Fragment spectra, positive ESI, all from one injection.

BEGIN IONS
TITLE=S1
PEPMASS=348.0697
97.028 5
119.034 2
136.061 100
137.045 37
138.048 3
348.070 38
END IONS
Likely adenosine 5'-monophosphate, Nc1ncnc2c1ncn2C1OC(COP(=O)(O)O)C(O)C1O (C10H14N5O7P, [M+H]+). Class: Purine nucleotides. Estimated probability 0.81. Retention 0.3 min.
Possible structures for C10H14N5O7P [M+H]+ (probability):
0.81 adenosine 5'-monophosphate, Nc1ncnc2c1ncn2C1OC(COP(=O)(O)O)C(O)C1O
0.03 3'-AMP, Nc1ncnc2c1ncn2C1OC(CO)C(OP(=O)(O)O)C1O
0.16 not listed
Peak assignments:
97.028 C5H5O2+
136.061 C5H6N5+ protonated adenine
137.045 C5H5N4O+
348.070 C10H15N5O7P+ (precursor)

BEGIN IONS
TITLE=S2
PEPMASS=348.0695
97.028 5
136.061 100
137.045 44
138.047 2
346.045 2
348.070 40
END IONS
Likely adenosine 5'-monophosphate, Nc1ncnc2c1ncn2C1OC(COP(=O)(O)O)C(O)C1O (C10H14N5O7P, [M+H]+). Class: Purine nucleotides. Estimated probability 0.81. Retention 0.4 min.
Possible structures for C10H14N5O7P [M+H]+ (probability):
0.81 adenosine 5'-monophosphate, Nc1ncnc2c1ncn2C1OC(COP(=O)(O)O)C(O)C1O
0.03 3'-AMP, Nc1ncnc2c1ncn2C1OC(CO)C(OP(=O)(O)O)C1O
0.16 not listed
Peak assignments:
97.028 C5H5O2+
348.070 C10H15N5O7P+ (precursor)

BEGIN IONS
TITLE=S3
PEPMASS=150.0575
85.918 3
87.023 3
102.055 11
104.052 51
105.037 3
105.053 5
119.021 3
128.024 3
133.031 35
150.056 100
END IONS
Likely Methionine, CSCCC(N)C(=O)O (C5H11NO2S, [M+H]+). Class: Carboxylic acids and derivatives. Estimated probability 0.89. Retention 0.4 min.
Possible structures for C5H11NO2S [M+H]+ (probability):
0.89 Methionine, CSCCC(N)C(=O)O
0.11 not listed
Peak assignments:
102.055 C4H8NO2+ (CH4S lost)
104.052 C4H10NS+ (CH2O2 lost)
105.037 C4H9OS+ (CH3NO lost)
133.031 C5H9O2S+ (NH3 lost)
150.056 C5H12NO2S+ (precursor)

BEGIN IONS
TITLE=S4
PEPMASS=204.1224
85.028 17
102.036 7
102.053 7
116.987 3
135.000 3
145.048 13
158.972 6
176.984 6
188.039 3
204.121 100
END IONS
Composition C9H18NO4+; not identified further. Retention 0.4 min.

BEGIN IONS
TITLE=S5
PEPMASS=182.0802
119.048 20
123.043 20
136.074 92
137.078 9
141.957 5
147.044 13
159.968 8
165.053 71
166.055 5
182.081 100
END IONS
Losses from the precursor: NH3 to 165.053, CH2O2 to 136.074. Formula candidates: C9H12NO3+ (44% of fragment height). Top candidate: [M+H]+ of C9H11NO3. If C9H12NO3+: assigned ions: 165.053 C9H9O3+, 136.074 C8H10NO+, 123.043 C7H7O2+, 119.048 C8H7O+. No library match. Retention 0.4 min.

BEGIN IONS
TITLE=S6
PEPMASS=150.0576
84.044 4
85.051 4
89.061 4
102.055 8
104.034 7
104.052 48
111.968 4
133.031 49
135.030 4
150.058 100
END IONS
Likely Methionine, CSCCC(N)C(=O)O (C5H11NO2S, [M+H]+). Class: Carboxylic acids and derivatives. Estimated probability 0.89. Retention 0.4 min.
Possible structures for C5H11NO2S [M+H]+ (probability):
0.89 Methionine, CSCCC(N)C(=O)O
0.11 not listed
Peak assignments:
84.044 C4H6NO+ (CH6OS lost)
102.055 C4H8NO2+ (CH4S lost)
104.052 C4H10NS+ (CH2O2 lost)
133.031 C5H9O2S+ (NH3 lost)
150.058 C5H12NO2S+ (precursor)

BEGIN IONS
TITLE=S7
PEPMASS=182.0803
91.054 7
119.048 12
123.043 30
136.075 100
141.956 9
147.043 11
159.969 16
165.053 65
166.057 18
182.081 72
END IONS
Tyrosine, NC(Cc1ccc(O)cc1)C(=O)O; C9H11NO3, [M+H]+. No standard was run. Class: Carboxylic acids and derivatives. This scan alone may not settle the call. Estimated probability 0.91. Retention 0.4 min.
Possible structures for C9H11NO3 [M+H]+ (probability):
0.91 Tyrosine, NC(Cc1ccc(O)cc1)C(=O)O
0.09 not listed
Peak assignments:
91.054 C7H7+ benzyl/tropylium
119.048 C8H7O+ (CH5NO2 lost)
123.043 C7H7O2+ (C2H5NO lost)
136.075 C8H10NO+ tyrosine immonium
147.043 C9H7O2+ (H2O + NH3 lost)
165.053 C9H9O3+ (NH3 lost)
182.081 C9H12NO3+ (precursor)

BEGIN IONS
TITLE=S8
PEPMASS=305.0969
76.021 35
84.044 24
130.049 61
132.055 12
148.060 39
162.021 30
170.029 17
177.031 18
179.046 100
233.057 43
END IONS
Composition C11H17N2O8+; not identified further. This scan alone may not settle the call. Retention 0.4 min.

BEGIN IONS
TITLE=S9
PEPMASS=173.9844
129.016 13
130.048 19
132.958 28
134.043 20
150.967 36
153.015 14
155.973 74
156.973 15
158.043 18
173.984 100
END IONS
Best ion formula, uncertain: C5H4NO4S+. This scan alone may not settle the call. Retention 0.4 min.

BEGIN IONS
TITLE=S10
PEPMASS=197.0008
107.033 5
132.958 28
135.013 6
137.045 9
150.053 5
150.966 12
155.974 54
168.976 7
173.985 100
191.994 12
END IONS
Likely inorganic or metal-containing ion. Estimated probability 0.80. Retention 0.4 min.

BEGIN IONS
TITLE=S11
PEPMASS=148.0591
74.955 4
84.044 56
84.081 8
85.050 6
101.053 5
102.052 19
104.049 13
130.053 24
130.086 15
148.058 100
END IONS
Best ion formula, uncertain: C5H10NO4+. This scan alone may not settle the call. Retention 0.4 min.

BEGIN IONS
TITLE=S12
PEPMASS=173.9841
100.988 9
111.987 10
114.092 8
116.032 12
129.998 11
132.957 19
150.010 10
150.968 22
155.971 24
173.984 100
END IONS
Best ion formula, uncertain: C5H4NO4S+. This scan alone may not settle the call. Retention 0.4 min.

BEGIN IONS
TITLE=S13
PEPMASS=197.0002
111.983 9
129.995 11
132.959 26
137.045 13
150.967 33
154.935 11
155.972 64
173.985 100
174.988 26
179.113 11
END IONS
Likely inorganic or metal-containing ion. Estimated probability 0.80. Retention 0.5 min.

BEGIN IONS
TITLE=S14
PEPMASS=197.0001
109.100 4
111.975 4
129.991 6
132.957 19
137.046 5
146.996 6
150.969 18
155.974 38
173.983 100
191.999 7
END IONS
Likely inorganic or metal-containing ion. Estimated probability 0.80. Retention 0.5 min.

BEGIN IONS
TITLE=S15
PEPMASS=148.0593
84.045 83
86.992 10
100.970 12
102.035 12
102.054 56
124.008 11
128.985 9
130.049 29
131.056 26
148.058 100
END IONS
Likely glutamic acid, NC(CCC(=O)O)C(=O)O (C5H9NO4, [M+H]+). Class: Carboxylic acids and derivatives. Estimated probability 0.89. Retention 0.5 min.
Possible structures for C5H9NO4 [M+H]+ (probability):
0.89 glutamic acid, NC(CCC(=O)O)C(=O)O
0.11 not listed
Peak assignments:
84.045 C4H6NO+ (CH2O2 + H2O lost)
102.054 C4H8NO2+ (CH2O2 lost)
130.049 C5H8NO3+ (H2O lost)
148.058 C5H10NO4+ (precursor)

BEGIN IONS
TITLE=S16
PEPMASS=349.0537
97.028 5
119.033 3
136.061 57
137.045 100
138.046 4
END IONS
[M+H]+ of C10H13N4O8P; best candidate, uncertain: Inosine-5'-monophosphate, O=c1nc[nH]c2c1ncn2C1OC(COP(=O)(O)O)C(O)C1O. Class: Purine nucleotides. Estimated probability 0.68. Retention 0.5 min.
Possible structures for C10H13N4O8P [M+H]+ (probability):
0.68 Inosine-5'-monophosphate, O=c1nc[nH]c2c1ncn2C1OC(COP(=O)(O)O)C(O)C1O
0.32 not listed
Peak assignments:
97.028 C5H5O2+
136.061 C7H8N2O+•
137.045 C5H5N4O+

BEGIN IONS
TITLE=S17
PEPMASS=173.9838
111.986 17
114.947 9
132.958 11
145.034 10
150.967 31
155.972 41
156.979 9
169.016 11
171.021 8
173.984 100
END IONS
Likely inorganic or metal-containing ion. Estimated probability 0.80. Retention 0.5 min.

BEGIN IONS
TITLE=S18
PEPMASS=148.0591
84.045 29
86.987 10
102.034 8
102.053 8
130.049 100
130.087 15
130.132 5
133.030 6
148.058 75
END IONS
[M+H]+ of C5H9NO4; best candidate, uncertain: glutamic acid, NC(CCC(=O)O)C(=O)O. This scan alone may not settle the call. Estimated probability 0.57. Retention 0.5 min.
Possible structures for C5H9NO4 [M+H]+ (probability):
0.57 glutamic acid, NC(CCC(=O)O)C(=O)O
0.43 not listed
Peak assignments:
84.045 C4H6NO+ (CH2O2 + H2O lost)
130.049 C5H8NO3+ (H2O lost)
148.058 C5H10NO4+ (precursor)

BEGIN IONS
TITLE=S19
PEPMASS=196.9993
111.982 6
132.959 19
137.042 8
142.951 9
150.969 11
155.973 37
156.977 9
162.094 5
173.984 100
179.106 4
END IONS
Likely inorganic or metal-containing ion. Estimated probability 0.80. Retention 0.5 min.

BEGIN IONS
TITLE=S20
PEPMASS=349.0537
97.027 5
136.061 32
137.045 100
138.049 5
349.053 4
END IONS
[M+H]+ of C10H13N4O8P; best candidate, uncertain: Inosine-5'-monophosphate, O=c1nc[nH]c2c1ncn2C1OC(COP(=O)(O)O)C(O)C1O. Class: Purine nucleotides. Estimated probability 0.68. Retention 0.5 min.
Possible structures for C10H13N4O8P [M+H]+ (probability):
0.68 Inosine-5'-monophosphate, O=c1nc[nH]c2c1ncn2C1OC(COP(=O)(O)O)C(O)C1O
0.32 not listed
Peak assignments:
97.027 C5H5O2+
136.061 C4H10NO4+
137.045 C5H5N4O+
349.053 C10H14N4O8P+ (precursor)

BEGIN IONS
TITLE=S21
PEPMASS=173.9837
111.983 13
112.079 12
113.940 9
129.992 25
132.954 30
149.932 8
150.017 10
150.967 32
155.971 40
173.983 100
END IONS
Best ion formula, uncertain: C5H4NO4S+. This scan alone may not settle the call. Retention 0.5 min.

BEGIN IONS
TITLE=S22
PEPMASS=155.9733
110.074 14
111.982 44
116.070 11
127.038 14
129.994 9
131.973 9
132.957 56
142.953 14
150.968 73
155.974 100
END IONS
Likely inorganic or metal-containing ion. Estimated probability 0.80. Retention 0.5 min.

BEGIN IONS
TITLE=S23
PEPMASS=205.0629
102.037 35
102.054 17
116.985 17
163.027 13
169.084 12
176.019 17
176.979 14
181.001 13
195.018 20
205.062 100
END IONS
Composition C7H13N2O3S+; not identified further. This scan alone may not settle the call. Retention 0.5 min.

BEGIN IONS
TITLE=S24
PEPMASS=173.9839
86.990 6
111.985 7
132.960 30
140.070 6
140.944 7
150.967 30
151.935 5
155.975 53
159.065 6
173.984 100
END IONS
Likely inorganic or metal-containing ion. Estimated probability 0.80. Retention 0.5 min.

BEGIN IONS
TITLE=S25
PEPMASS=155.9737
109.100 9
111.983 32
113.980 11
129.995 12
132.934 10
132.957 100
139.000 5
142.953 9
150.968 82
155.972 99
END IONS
Likely inorganic or metal-containing ion. Estimated probability 0.80. Retention 0.5 min.

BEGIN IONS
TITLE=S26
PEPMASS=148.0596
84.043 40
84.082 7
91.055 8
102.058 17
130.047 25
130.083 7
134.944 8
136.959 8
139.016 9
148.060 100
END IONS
Composition C5H10NO4+; not identified further. This scan alone may not settle the call. Retention 0.5 min.

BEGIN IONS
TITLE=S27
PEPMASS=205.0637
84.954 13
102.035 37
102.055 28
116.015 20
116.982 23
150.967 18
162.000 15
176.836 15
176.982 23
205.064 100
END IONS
Best ion formula, uncertain: C7H13N2O3S+. Retention 0.5 min.

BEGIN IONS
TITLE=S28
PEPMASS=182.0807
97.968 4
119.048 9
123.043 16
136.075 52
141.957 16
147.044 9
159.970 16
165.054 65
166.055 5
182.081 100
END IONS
Tyrosine, NC(Cc1ccc(O)cc1)C(=O)O; C9H11NO3, [M+H]+. No standard was run. Class: Carboxylic acids and derivatives. This scan alone may not settle the call. Estimated probability 0.91. Retention 0.5 min.
Possible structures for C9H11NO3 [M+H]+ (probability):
0.91 Tyrosine, NC(Cc1ccc(O)cc1)C(=O)O
0.09 not listed
Peak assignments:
119.048 C8H7O+ (CH5NO2 lost)
123.043 C7H7O2+ (C2H5NO lost)
136.075 C8H10NO+ tyrosine immonium
165.054 C9H9O3+ (NH3 lost)
182.081 C9H12NO3+ (precursor)

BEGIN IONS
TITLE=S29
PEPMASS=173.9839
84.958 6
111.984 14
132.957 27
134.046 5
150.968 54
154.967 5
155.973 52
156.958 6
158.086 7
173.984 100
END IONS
Likely inorganic or metal-containing ion. Estimated probability 0.80. Retention 0.5 min.

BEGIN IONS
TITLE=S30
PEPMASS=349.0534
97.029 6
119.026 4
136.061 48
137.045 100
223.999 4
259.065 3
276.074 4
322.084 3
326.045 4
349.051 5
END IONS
[M+H]+ of C10H13N4O8P; best candidate, uncertain: Inosine-5'-monophosphate, O=c1nc[nH]c2c1ncn2C1OC(COP(=O)(O)O)C(O)C1O. Class: Purine nucleotides. Estimated probability 0.65. Retention 0.5 min.
Possible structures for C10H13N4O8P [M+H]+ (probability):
0.65 Inosine-5'-monophosphate, O=c1nc[nH]c2c1ncn2C1OC(COP(=O)(O)O)C(O)C1O
0.35 not listed
Peak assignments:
97.029 C5H5O2+
136.061 C7H8N2O+•
137.045 C5H5N4O+
349.051 C10H14N4O8P+ (precursor)

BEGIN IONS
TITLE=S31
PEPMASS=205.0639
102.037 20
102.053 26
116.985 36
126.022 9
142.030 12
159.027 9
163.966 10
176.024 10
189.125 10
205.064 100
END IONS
Composition C7H13N2O3S+; not identified further. This scan alone may not settle the call. Retention 0.5 min.

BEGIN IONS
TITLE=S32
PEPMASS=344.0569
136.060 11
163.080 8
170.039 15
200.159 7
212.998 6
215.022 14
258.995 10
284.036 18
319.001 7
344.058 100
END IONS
Best ion formula, uncertain: C11H15NNaO10+. This scan alone may not settle the call. Retention 0.5 min.

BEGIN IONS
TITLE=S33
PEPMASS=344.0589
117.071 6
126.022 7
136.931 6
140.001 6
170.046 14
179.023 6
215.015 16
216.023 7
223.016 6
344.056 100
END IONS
Best ion formula, uncertain: C11H15NNaO10+. This scan alone may not settle the call. Retention 0.6 min.

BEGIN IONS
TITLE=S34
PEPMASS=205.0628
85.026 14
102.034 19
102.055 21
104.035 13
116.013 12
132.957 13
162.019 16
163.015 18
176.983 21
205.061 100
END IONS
Composition C7H13N2O3S+; not identified further. This scan alone may not settle the call. Retention 0.6 min.

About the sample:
Organism: Mus musculus
Instrument: maXis
Run details: health: autism spectrum disorder model
Dataset: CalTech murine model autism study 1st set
